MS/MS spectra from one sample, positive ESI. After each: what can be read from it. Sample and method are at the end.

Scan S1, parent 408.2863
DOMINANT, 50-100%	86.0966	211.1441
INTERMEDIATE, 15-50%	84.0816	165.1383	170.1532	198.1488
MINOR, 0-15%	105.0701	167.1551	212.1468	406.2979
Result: Low-mass fragments fit 165.1383 C10H17N2+, 105.0701 C8H9+, 86.0966 C5H12N+. Possible markers: 86.0966 (leucine or isoleucine immonium). Formula candidates: C22H38N3O4+ 0.23. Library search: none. RT = 11.4 min

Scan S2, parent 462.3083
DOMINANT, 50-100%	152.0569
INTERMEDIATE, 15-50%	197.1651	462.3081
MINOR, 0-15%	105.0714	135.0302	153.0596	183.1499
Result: Best ion formula, uncertain: C24H40N5O4+. This scan alone may not settle the call. Confidence 0.78. RT = 11.4 min.
Peaks: m/z 135.0302 C5H3N4O+ | m/z 152.0569 C5H6N5O+ | m/z 183.1499 C10H19N2O+ | m/z 197.1651 C11H21N2O+ | m/z 462.3081 precursor

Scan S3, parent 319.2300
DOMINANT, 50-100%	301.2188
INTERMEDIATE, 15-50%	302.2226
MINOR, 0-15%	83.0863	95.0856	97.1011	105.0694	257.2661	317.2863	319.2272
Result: C17H35O3S+; most likely C17H34O3S as [M+H]+. No structure assigned. Likely class: Fatty Acyls. Confidence 0.82. RT = 11.6 min.
Peaks: m/z 83.0863 C6H11+ | m/z 95.0856 C7H11+ | m/z 97.1011 C7H13+ | m/z 105.0694 C8H9+ | m/z 301.2188 C17H33O2S+ loss of H2O | m/z 319.2272 precursor

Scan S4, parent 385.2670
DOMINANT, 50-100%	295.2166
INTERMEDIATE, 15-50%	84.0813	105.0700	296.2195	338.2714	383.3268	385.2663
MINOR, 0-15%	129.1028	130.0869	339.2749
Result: Formula candidates: C24H37N2S+ 0.67. Top candidate: [M+H]+ of C24H36N2S. If C24H37N2S+: main product ions: 295.2166 C20H27N2+, 105.0700 C8H9+, 84.0813 C5H10N+. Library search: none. RT = 11.6 min

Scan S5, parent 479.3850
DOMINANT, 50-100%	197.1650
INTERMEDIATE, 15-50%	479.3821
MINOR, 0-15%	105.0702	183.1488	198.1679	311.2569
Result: Best ion formula, uncertain: C28H51N2O4+. This scan alone may not settle the call. Confidence 0.74. RT = 11.8 min.
Peaks: m/z 105.0702 C8H9+ | m/z 183.1488 C10H19N2O+ | m/z 197.1650 C11H21N2O+ | m/z 311.2569 C19H35O3+ | m/z 479.3821 precursor

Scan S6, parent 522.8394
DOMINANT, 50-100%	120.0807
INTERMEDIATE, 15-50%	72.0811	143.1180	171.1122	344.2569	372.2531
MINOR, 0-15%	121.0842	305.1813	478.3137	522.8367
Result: Low-mass fragments fit 143.1180 C7H15N2O+, 120.0807 C8H10N+, 72.0811 C4H10N+. Possible markers: 120.0807 (phenylalanine immonium). No confident formula. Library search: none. RT = 11.9 min

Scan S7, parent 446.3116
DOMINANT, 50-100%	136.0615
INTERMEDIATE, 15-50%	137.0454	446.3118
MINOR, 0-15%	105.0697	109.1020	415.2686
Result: Best ion formula, uncertain: C24H40N5O3+. Confidence 0.64. RT = 11.9 min.
Peaks: m/z 136.0615 C5H6N5+ | m/z 137.0454 C5H5N4O+ | m/z 446.3118 precursor
Chance of each structure for C24H39N5O3 [M+H]+: O=C(O)CCCCCCCCCCCCCCCCCC(=O)Nc1ncnc2nc[nH]c12 (in silico) (14%) | CCCCCCCCCCCCCC(=O)Nc1ncnc2c1ncn2C1CCC(CO)O1 (5%) | other (81%)

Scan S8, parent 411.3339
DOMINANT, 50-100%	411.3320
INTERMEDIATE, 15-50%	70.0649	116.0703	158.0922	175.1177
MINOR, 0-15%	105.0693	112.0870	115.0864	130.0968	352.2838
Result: A weak lead: FA 16:1 amide of arginine, C22H42N4O3, [M+H]+. Confidence 0.64. RT = 11.9 min.
Peaks: m/z 70.0649 C4H8N+ | m/z 105.0693 C8H9+ | m/z 112.0870 C5H10N3+ | m/z 115.0864 C5H11N2O+ | m/z 116.0703 C5H10NO2+ | m/z 130.0968 C5H12N3O+ | m/z 158.0922 C6H12N3O2+ | m/z 352.2838 C21H38NO3+ loss of CH5N3 | m/z 411.3320 precursor

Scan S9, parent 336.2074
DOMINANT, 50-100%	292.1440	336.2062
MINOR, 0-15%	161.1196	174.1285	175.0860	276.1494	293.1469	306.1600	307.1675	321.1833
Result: [M+H]+ of C21H25N3O; a weak lead is CCc1[nH]c(C=C2N=C(c3ccc[nH]3)C=C2OC)c2c1CCCC2C or something close to it. Likely class: Pyrroles. Confidence 0.51. RT = 11.9 min.
Peaks: m/z 161.1196 C11H15N+• | m/z 174.1285 C12H16N+ | m/z 175.0860 C10H11N2O+ | m/z 276.1494 C18H18N3+ loss of C3H8O | m/z 292.1440 C18H18N3O+ loss of C3H8 | m/z 306.1600 C19H20N3O+ loss of C2H6 | m/z 307.1675 C19H21N3O+• | m/z 321.1833 C20H23N3O+• | m/z 336.2062 precursor
Chance of each structure for C21H25N3O [M+H]+: CCc1[nH]c(C=C2N=C(c3ccc[nH]3)C=C2OC)c2c1CCCC2C (17%) | CCC1CCCc2c(C)[nH]c(C=c3[nH]c(=C4C=CC=N4)cc3OC)c21 (in silico) (12%) | other (71%)

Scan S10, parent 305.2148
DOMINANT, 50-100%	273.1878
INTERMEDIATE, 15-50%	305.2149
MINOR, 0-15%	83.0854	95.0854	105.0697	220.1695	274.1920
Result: Precursor loses CH4O to 273.1878. Low-mass fragments fit 105.0697 C8H9+, 95.0854 C7H11+, 83.0854 C6H11+. No confident formula. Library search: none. RT = 12.0 min

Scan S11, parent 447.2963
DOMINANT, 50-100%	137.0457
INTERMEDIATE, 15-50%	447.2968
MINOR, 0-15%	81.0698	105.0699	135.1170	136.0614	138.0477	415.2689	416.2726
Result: Precursor loses CH4O to 415.2689. Low-mass fragments fit 137.0457 C5H5N4O+, 136.0614 C5H6N5+. Formula candidates: C24H39N4O4+ 0.27. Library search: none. RT = 12.0 min

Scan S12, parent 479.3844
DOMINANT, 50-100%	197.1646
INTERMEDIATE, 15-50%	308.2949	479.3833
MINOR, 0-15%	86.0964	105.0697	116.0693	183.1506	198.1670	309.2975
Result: Low-mass fragments fit 105.0697 C8H9+. Formula candidates: C28H51N2O4+ 0.49. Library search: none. RT = 12.2 min

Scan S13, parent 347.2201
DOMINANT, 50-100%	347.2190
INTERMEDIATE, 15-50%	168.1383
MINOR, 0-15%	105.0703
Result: Best ion formula, uncertain: C19H32NaO4+. Another ion of the same compound would help confirm this. RT = 12.3 min

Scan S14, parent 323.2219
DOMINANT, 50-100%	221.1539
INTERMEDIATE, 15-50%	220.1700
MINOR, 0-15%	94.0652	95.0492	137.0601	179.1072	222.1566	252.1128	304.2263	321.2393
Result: Best ion formula, uncertain: C19H31O4+. Confidence 0.60. RT = 12.9 min.
Peaks: m/z 137.0601 C8H9O2+ | m/z 179.1072 C11H15O2+ | m/z 221.1539 C14H21O2+

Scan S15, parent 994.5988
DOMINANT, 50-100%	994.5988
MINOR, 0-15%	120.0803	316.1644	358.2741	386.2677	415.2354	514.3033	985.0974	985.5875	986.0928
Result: Low-mass fragments fit 120.0803 C8H10N+. Possible markers: 120.0803 (phenylalanine immonium). No confident formula. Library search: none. RT = 13.1 min

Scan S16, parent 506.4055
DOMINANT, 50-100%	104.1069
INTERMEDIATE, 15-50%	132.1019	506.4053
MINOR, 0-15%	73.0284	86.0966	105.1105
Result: Low-mass fragments fit 132.1019 C6H14NO2+, 104.1069 C5H14NO+. Possible markers: 104.1069 (choline). Formula candidates: C27H56NO7+ 0.45. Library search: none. RT = 13.3 min

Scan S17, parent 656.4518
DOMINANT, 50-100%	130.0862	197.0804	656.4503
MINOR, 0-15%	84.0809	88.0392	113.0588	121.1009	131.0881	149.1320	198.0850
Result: Low-mass fragments fit 130.0862 C6H12NO2+, 88.0392 C3H6NO2+, 84.0809 C5H10N+. No confident formula. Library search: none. RT = 14.0 min

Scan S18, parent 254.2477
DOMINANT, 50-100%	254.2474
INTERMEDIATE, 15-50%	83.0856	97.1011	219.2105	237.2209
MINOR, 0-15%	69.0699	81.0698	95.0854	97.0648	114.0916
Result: C16H32NO+; most likely C16H31NO as [M+H]+. No structure assigned. Likely class: Fatty Acyls. Confidence 0.80. RT = 14.2 min.
Peaks: m/z 69.0699 C5H9+ | m/z 81.0698 C6H9+ | m/z 83.0856 C6H11+ | m/z 95.0854 C7H11+ | m/z 97.0648 C6H9O+ | m/z 97.1011 C7H13+ | m/z 114.0916 C6H12NO+ | m/z 219.2105 C16H27+ loss of H2O + NH3 | m/z 237.2209 C16H29O+ loss of NH3 | m/z 254.2474 precursor

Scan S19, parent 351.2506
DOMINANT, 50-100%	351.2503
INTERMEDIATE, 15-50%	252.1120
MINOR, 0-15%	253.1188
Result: Composition C19H36NaO4+; not identified further. Another ion of the same compound would help confirm this. RT = 14.4 min

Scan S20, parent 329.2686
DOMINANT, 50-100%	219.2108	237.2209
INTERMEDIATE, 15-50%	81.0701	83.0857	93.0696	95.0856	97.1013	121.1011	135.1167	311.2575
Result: Probably MG 16:1, C19H36O4, as [M+H]+. Confidence 0.77. RT = 14.5 min.
Peaks: m/z 81.0701 C6H9+ | m/z 83.0857 C6H11+ | m/z 93.0696 C7H9+ | m/z 95.0856 C7H11+ | m/z 97.1013 C7H13+ | m/z 121.1011 C9H13+ | m/z 135.1167 C10H15+ | m/z 219.2108 C16H27+ | m/z 237.2209 C16H29O+ loss of C3H8O3 | m/z 311.2575 C19H35O3+ loss of H2O

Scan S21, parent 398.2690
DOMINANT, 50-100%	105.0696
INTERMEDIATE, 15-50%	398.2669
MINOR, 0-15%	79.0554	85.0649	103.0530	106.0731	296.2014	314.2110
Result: Best ion formula, uncertain: C25H36NO3+. Confidence 0.73. RT = 14.6 min.
Peaks: m/z 85.0649 C5H9O+ | m/z 105.0696 C8H9+ | m/z 296.2014 C20H26NO+ | m/z 314.2110 C20H28NO2+ loss of C5H8O | m/z 398.2669 precursor

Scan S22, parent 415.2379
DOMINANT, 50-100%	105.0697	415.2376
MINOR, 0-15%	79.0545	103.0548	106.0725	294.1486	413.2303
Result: Best ion formula, uncertain: C27H31N2O2+. Confidence 0.67. RT = 14.6 min.
Peaks: m/z 105.0697 C8H9+ | m/z 294.1486 C19H20NO2+

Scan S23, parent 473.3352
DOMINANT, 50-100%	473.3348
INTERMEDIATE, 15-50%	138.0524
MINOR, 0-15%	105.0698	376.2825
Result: C26H46N2NaO4+; most likely C26H46N2O4 as [M+Na]+. No structure assigned. Likely class: Carboxylic acids and derivatives. Another ion of the same compound would help confirm this. Confidence 0.85. RT = 14.9 min.
Peaks: m/z 105.0698 C8H9+ | m/z 138.0524 C5H9NNaO2+ | m/z 376.2825 C21H39NNaO3+ loss of C5H7NO | m/z 473.3348 precursor

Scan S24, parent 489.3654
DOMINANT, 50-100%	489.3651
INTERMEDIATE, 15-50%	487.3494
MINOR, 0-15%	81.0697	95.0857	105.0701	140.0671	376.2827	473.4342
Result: C27H50N2NaO4+; most likely C27H50N2O4 as [M+Na]+. No structure assigned. RT = 15.7 min

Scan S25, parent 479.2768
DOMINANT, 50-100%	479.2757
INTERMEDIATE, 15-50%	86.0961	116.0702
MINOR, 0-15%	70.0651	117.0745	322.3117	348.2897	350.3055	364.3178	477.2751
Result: Low-mass fragments fit 116.0702 C5H10NO2+, 86.0961 C5H12N+, 70.0651 C4H8N+. Possible markers: 86.0961 (leucine or isoleucine immonium), 70.0651 (proline immonium). No confident formula. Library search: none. RT = 16.1 min

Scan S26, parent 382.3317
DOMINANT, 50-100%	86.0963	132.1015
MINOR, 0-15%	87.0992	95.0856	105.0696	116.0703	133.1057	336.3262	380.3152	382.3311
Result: C23H44NO3+; most likely C23H43NO3 as [M+H]+. No structure assigned. Likely class: Carboxylic acids and derivatives. Confidence 0.98. RT = 16.4 min.
Peaks: m/z 86.0963 C5H12N+ | m/z 95.0856 C7H11+ | m/z 105.0696 C8H9+ | m/z 116.0703 C5H10NO2+ | m/z 132.1015 C6H14NO2+ | m/z 336.3262 C22H42NO+ loss of CH2O2 | m/z 382.3311 precursor

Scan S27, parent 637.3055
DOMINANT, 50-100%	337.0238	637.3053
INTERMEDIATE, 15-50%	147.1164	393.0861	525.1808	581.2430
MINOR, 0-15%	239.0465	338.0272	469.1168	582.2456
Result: Best ion formula, uncertain: C33H51O8P2+. Confidence 0.58. RT = 16.7 min.
Peaks: m/z 147.1164 C11H15+ | m/z 239.0465 C11H12O4P+ | m/z 337.0238 C11H15O8P2+ | m/z 393.0861 C15H23O8P2+ | m/z 469.1168 C21H27O8P2+ | m/z 525.1808 C25H35O8P2+ | m/z 581.2430 C29H43O8P2+ loss of C4H8 | m/z 637.3053 precursor
Chance of each structure for C33H50O8P2 [M+H]+: CC(C)(C)c1ccc(OP2(=O)OCC3(CO2)COP(=O)(Oc2ccc(C(C)(C)C)cc2C(C)(C)C)OC3)c(C(C)(C)C)c1 (47%) | other (53%)

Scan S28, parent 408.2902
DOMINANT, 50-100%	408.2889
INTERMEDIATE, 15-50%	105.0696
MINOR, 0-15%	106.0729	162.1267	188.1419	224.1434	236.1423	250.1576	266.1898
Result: C27H38NO2+; most likely C27H37NO2 as [M+H]+. No structure assigned. Confidence 0.89. RT = 16.7 min.
Peaks: m/z 105.0696 C8H9+ | m/z 162.1267 C11H16N+ | m/z 224.1434 C16H18N+ | m/z 236.1423 C17H18N+ | m/z 266.1898 C19H24N+ | m/z 408.2889 precursor

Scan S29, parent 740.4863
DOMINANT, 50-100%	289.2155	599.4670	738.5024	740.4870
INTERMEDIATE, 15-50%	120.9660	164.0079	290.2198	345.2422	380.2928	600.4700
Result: Precursor loses C2H8NO4P to 599.4670. No confident formula. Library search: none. RT = 16.9 min

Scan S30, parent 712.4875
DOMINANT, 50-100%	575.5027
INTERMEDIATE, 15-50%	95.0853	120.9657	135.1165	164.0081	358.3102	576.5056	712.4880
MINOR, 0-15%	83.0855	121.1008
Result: A weak lead: PE 32:1, C37H72NO8P, [M+Na]+. This scan alone may not settle the call. Confidence 0.69. RT = 17.1 min.
Peaks: m/z 83.0855 C6H11+ | m/z 95.0853 C7H11+ | m/z 121.1008 C9H13+ | m/z 135.1165 C10H15+ | m/z 164.0081 C2H8NNaO4P+ | m/z 358.3102 C24H40NO+ | m/z 712.4880 precursor

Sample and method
Organism: Pseudoalteromonas
Instrument: impact II
This injection: extract: fresh (wet) material; material: bacterial culture from coral isolate
Tags: microbeMAAST, Burkholderia, Virbrio
MassIVE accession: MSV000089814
